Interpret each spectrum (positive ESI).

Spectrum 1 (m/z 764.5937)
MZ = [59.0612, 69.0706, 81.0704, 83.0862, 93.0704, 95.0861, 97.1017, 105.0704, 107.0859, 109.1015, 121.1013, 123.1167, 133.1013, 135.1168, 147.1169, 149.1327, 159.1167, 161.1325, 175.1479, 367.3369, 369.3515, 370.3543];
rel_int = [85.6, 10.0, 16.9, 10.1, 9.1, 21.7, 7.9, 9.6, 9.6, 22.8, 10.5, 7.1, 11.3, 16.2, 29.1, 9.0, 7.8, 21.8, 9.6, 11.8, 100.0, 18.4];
assignment = ["", "C5H9+", "C6H9+", "C6H11+", "C7H9+", "C7H11+", "C7H13+", "C8H9+", "C8H11+", "C8H13+", "C9H13+", "C9H15+", "C10H13+", "C10H15+", "C11H15+", "C11H17+", "C12H15+", "C12H17+", "C13H19+", "C27H43+", "C27H45+", ""]
What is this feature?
Best ion formula, uncertain: C47H83KNO4+. Another ion of the same compound would help confirm this. (p = 0.79). RT 11.4 min.

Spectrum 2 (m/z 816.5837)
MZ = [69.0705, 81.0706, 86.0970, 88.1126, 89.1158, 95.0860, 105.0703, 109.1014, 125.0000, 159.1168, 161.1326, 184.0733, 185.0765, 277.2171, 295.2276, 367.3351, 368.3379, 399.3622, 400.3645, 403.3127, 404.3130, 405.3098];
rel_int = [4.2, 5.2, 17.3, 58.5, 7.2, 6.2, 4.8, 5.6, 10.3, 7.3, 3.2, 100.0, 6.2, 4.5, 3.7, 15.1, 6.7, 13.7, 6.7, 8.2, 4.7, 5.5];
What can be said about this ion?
Low-mass fragments fit 159.1168 C12H15+, 109.1014 C8H13+, 95.0860 C7H11+, 88.1126 C5H14N+, 86.0970 C5H12N+, 81.0706 C6H9+. RT 11.4 min.

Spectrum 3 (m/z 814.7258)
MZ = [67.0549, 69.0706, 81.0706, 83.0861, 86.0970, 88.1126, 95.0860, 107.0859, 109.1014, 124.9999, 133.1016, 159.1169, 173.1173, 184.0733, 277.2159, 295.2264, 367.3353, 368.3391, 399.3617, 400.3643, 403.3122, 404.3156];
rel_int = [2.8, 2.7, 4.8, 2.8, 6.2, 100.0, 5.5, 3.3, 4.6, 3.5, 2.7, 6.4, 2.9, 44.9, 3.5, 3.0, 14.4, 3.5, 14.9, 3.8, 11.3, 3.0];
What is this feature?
Low-mass fragments fit 159.1169 C12H15+, 95.0860 C7H11+, 88.1126 C5H14N+, 86.0970 C5H12N+. RT 11.4 min.

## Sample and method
Organism or sample type: Homo sapiens
Study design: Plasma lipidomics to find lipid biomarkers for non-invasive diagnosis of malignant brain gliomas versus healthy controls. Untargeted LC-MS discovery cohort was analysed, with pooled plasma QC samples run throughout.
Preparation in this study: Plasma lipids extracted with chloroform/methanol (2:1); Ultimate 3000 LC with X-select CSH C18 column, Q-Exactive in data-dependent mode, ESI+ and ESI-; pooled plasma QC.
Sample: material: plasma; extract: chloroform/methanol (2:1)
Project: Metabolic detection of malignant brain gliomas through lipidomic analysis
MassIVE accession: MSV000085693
